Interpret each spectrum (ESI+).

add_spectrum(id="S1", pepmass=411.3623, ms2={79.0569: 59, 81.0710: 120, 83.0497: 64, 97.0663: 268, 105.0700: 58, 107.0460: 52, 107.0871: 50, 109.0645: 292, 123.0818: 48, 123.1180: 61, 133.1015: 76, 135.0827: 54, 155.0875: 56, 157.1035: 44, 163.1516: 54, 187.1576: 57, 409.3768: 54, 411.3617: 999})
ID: Low-mass fragments fit 133.1015 C10H13+, 123.1180 C9H15+, 123.0818 C8H11O+, 105.0700 C8H9+, 83.0497 C5H7O+, 81.0710 C6H9+. No formula scored well. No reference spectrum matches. tR 9.2 min.

add_spectrum(id="S2", pepmass=566.5497, ms2={139.1093: 80, 221.1555: (83, "C14H21O2+"), 250.2572: 76, 254.2852: (97, "C17H36N+"), 262.2542: (426, "C18H32N+"), 263.2556: 111, 265.2705: 84, 266.2833: 314, 280.2684: 121, 282.2802: (201, "C18H36NO+"), 284.2956: (466, "C18H38NO+"), 310.3132: (163, "C20H40NO+"), 530.5295: 146, 546.5236: 266, 548.5444: (999, "C36H70NO2+ (loss of H2O)"), 549.5446: 611, 562.3519: 85, 566.5477: (245, "precursor")})
ID: Ion C36H72NO3+, likely [M+H]+ of C36H71NO3; structure open. A better scan would help confirm this. tR 9.3 min.

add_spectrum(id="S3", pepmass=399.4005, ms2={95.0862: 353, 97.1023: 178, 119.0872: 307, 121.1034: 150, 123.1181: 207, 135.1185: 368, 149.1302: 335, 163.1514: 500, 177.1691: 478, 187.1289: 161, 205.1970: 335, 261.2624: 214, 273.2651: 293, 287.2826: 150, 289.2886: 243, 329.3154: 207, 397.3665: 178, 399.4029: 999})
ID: Ion formula probably C29H51+. Much of the strong signal is not assigned to this ion. tR 10.0 min.

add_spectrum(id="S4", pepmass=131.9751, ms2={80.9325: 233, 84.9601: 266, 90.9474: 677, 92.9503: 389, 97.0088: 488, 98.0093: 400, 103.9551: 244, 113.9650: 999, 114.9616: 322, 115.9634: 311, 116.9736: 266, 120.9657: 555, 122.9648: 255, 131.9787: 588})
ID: Likely inorganic or metal-containing ion. tR 10.3 min.

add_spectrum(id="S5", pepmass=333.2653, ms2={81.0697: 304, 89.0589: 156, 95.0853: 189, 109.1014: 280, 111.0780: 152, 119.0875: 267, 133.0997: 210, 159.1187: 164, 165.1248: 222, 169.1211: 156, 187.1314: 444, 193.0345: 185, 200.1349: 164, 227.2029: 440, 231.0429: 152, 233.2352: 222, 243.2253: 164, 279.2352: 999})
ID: Mass differences fit 3 H2O to 279.2352. Low-mass fragments fit 109.1014 C8H13+. No formula scored well. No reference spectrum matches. tR 11.5 min.

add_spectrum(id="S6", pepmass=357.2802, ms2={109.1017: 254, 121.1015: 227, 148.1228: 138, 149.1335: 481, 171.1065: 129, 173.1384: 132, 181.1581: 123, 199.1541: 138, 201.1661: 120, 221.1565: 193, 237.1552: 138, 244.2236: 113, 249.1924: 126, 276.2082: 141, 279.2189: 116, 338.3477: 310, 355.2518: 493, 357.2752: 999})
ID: Low-mass fragments fit 149.1335 C11H17+, 121.1015 C9H13+, 109.1017 C8H13+. No formula scored well. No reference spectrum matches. tR 11.7 min.

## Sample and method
Source: Homo sapiens
Acquired on: maXis
Extract: 90% ethanol
Method: RP C18 LC-MS/MS positive, maXis qTOF
Material: feces (swab extract)
Project: AMG 500 antibiotics 09222016
